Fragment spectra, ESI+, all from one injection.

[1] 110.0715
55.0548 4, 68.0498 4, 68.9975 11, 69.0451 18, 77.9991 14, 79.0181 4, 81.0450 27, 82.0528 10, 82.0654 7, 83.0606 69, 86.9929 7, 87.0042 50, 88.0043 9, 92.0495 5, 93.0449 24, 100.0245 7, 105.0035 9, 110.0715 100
Ion C5H8N3+, likely [M+H]+ of C5H7N3; structure open. Eluted at 0.3 min.
Candidates for C5H7N3 [M+H]+, with the chance of each: 3,4-diaminopyridine, N=c1cc[nH]cc1N: 0.10 | 3-methylpyrazin-2-amine, Cc1nccnc1N: 0.04 | none of these: 0.86

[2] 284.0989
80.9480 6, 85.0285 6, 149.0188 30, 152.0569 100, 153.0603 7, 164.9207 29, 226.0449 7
Tentatively Guanosine, Nc1nc2c(ncn2C2OC(CO)C(O)C2O)c(=O)[nH]1 or a related isomer (C10H13N5O5, [M+H]+). Eluted at 0.4 min.
Candidates for C10H13N5O5 [M+H]+, with the chance of each: Guanosine, Nc1nc2c(ncn2C2OC(CO)C(O)C2O)c(=O)[nH]1: 0.49 | Crotonoside, Nc1nc(O)nc2c1ncn2C1OC(CO)C(O)C1O: 0.09 | none of these: 0.42

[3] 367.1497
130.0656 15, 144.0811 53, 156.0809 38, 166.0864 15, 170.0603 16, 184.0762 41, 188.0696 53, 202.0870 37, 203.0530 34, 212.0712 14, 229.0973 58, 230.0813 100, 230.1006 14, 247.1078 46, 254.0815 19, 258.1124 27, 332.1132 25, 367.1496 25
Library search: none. Ranked ion formulas (unconfirmed): C17H23N2O7+, score 0.47. Mass differences fit H2O + NH3 to 332.1132. Small ions: 156.0809 C11H10N+, 144.0811 C10H10N+, 130.0656 C9H8N+. Eluted at 0.5 min.

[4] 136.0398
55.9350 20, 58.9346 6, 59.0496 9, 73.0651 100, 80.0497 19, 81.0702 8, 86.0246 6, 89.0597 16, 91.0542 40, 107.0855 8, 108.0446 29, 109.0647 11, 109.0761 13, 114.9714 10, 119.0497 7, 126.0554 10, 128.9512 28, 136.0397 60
Composition C7H6NO2+; not identified further. Some main peaks are unassigned, so the spectrum may be mixed. Eluted at 0.8 min.

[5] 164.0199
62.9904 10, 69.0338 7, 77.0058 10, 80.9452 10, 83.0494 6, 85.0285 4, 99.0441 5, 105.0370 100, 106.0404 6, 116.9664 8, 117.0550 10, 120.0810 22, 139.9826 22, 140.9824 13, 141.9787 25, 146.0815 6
Ion formula probably C5H10NOS2+. Eluted at 1.8 min.

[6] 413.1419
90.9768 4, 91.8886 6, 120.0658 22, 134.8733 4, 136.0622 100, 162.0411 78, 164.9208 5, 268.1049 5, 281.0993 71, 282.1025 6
Likely N6-Threonylcarbamoyladenosine, CC(O)C(NC(=O)Nc1ncnc2c1ncn2C1OC(CO)C(O)C1O)C(=O)O (C15H20N6O8, [M+H]+). Class: Purine nucleosides. Eluted at 2.1 min.
Candidates for C15H20N6O8 [M+H]+, with the chance of each: N6-Threonylcarbamoyladenosine, CC(O)C(NC(=O)Nc1ncnc2c1ncn2C1OC(CO)C(O)C1O)C(=O)O: 0.74 | none of these: 0.26

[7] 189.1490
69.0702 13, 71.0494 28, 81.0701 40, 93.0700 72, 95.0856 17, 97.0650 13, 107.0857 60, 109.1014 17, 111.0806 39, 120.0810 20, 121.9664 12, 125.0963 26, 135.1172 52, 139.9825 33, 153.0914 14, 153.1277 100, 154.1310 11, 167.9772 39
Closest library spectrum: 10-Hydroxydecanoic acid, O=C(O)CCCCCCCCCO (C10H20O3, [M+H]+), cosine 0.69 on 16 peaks; too weak to name it. Ranked ion formulas (unconfirmed): C10H21O3+, score 0.47. Mass differences fit 2 H2O to 153.1277, 3 H2O to 135.1172. Small ions: 71.0494 C4H7O+, 69.0702 C5H9+. Eluted at 2.6 min.

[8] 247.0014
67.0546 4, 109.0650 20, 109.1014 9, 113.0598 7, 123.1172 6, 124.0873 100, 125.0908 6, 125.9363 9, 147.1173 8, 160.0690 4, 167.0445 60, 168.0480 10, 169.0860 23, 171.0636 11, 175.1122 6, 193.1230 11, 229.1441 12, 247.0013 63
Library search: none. No formula scored well. Mass differences fit SO3 to 167.0445. Eluted at 3.0 min.

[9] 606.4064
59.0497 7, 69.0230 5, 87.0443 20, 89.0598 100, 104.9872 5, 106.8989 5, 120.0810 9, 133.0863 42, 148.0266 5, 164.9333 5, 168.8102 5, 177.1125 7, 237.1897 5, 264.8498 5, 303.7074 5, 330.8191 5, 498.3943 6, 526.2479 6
Ion formula probably C27H60NO13+. The call may need more than this one scan. Eluted at 3.1 min.

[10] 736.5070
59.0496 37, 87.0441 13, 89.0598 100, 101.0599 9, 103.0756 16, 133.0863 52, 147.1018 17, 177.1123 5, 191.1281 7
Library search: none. No formula scored well. Small ions: 133.0863 C6H13O3+, 89.0598 C4H9O2+, 59.0496 C3H7O+. Eluted at 3.6 min.

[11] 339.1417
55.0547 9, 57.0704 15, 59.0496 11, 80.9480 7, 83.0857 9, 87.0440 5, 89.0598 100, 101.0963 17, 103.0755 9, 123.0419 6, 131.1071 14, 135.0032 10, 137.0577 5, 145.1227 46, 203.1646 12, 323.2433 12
Ion formula probably C15H24NaO7+. Another ion of the same compound would help confirm this. Eluted at 3.7 min.

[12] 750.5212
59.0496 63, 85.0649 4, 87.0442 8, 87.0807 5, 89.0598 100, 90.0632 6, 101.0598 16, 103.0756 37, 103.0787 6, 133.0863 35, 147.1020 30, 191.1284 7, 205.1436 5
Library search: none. No formula scored well. Small ions: 103.0756 C5H11O2+, 89.0598 C4H9O2+, 59.0496 C3H7O+. Eluted at 3.7 min.

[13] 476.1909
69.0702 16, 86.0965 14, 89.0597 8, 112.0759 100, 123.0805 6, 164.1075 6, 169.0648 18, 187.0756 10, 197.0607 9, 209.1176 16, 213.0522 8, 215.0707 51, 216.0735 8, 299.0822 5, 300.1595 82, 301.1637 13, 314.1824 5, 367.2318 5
Ion C24H30NO9+, likely [M+H]+ of C24H29NO9; structure open. Eluted at 3.9 min.

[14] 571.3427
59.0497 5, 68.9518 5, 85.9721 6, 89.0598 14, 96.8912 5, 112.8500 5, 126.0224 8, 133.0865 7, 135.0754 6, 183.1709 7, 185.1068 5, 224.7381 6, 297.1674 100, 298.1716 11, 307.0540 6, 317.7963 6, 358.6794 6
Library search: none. No formula scored well. Small ions: 133.0865 C6H13O3+, 89.0598 C4H9O2+, 59.0497 C3H7O+. Eluted at 3.9 min.

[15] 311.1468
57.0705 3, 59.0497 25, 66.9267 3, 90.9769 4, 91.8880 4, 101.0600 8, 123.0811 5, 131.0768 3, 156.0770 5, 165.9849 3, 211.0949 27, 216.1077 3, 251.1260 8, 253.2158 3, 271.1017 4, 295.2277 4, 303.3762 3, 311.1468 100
Ion formula probably C14H24NaO6+. Eluted at 4.1 min.

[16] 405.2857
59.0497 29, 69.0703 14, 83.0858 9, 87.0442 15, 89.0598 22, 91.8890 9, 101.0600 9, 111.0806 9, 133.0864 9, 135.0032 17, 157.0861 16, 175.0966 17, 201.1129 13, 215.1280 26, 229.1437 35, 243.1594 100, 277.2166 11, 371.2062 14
Ion C21H41O7+, likely [M+H]+ of C21H40O7; structure open. Class: Fatty Acyls. This scan alone may not settle the call. Eluted at 4.2 min.

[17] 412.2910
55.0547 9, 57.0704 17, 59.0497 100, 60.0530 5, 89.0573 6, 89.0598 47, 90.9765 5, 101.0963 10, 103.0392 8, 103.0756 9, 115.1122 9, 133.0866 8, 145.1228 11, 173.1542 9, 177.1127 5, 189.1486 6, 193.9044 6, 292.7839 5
Ion formula probably C19H42NO8+. Eluted at 4.2 min.

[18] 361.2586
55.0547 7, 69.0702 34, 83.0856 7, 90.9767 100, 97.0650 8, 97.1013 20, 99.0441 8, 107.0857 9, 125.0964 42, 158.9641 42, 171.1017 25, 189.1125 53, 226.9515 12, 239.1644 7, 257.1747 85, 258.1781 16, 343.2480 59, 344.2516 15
Ion C19H37O6+, likely [M+H]+ of C19H36O6; structure open. Class: Fatty Acyls. Eluted at 4.6 min.
Candidates for C19H36O6 [M+H]+, with the chance of each: CC(C)(CO)COC(=O)CCCCCCCC(=O)OCC(C)(C)CO (in silico): 0.08 | bis(5-hydroxypentyl) nonanedioate, O=C(CCCCCCCC(=O)OCCCCCO)OCCCCCO: 0.07 | none of these: 0.85

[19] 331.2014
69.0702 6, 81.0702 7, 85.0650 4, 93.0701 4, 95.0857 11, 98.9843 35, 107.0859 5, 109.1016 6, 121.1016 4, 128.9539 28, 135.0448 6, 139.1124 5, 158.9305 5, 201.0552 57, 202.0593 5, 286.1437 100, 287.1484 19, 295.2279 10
Ion C19H27N2O3+, likely [M+H]+ of C19H26N2O3; structure open. Eluted at 4.7 min.

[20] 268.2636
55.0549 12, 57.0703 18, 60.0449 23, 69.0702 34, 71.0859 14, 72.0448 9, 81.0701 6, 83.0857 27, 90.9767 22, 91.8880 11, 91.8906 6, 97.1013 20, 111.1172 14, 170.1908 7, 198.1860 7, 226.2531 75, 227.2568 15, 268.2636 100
Ion formula probably C17H34NO+. Eluted at 4.8 min.

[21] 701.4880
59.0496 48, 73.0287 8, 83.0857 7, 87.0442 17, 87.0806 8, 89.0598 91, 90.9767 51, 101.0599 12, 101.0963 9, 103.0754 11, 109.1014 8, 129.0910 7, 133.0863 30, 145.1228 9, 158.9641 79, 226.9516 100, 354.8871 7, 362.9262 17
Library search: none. No formula scored well. Small ions: 133.0863 C6H13O3+, 89.0598 C4H9O2+, 59.0496 C3H7O+. Eluted at 6.4 min.

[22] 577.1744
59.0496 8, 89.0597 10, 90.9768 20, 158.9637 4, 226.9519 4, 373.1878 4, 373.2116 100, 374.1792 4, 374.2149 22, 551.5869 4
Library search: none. No formula scored well. Small ions: 89.0597 C4H9O2+, 59.0496 C3H7O+. Eluted at 6.5 min.

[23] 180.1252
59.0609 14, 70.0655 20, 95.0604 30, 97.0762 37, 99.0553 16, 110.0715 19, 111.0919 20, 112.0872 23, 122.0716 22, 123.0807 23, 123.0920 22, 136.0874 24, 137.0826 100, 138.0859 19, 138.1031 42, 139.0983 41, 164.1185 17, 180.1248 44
Ion formula probably C8H14N5+. Eluted at 7.5 min.

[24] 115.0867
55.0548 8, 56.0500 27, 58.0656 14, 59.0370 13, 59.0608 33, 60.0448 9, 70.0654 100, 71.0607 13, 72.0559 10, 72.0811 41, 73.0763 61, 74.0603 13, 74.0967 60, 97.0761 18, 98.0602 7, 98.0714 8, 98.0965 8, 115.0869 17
Ion C5H11N2O+, likely [M+H]+ of C5H10N2O; structure open. Eluted at 8.2 min.

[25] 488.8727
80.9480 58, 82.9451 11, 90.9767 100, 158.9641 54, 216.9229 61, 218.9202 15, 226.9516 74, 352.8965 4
Likely inorganic or metal-containing ion. Eluted at 8.2 min.

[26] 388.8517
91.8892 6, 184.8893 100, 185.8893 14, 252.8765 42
Likely inorganic or metal-containing ion. Eluted at 8.3 min.

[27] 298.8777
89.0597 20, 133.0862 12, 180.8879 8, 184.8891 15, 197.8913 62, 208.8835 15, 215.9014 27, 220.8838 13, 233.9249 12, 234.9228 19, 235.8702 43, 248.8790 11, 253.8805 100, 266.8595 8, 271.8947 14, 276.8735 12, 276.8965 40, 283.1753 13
Likely inorganic or metal-containing ion. Eluted at 8.5 min.

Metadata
Sample origin: Homo sapiens
Acquired on: Q Exactive
Study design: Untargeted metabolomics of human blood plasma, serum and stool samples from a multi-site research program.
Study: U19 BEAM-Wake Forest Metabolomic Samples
